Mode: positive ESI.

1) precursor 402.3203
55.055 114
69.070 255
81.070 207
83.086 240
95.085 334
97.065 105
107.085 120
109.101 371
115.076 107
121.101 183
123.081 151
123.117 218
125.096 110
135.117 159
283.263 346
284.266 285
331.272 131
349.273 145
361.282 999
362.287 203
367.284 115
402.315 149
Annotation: Mass differences fit H2O + NH3 to 367.284. Candidate ion formulas, none certain: C22H44NO5+ (89% of fragment height). If C22H44NO5+: peaks explained: 367.284 C22H39O4+, 349.273 C22H37O3+, 283.263 C18H35O2+, 135.117 C10H15+, 125.096 C8H13O+, 123.081 C8H11O+, 115.076 C6H11O2+, 109.101 C8H13+, 107.085 C8H11+, 97.065 C6H9O+, 95.085 C7H11+, 83.086 C6H11+, 81.070 C6H9+, 69.070 C5H9+, 55.055 C4H7+. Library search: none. It comes off at 325 s.

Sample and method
Mass spectrometer: Q Exactive
Run type: blank
Study: Mice GI lumen contents
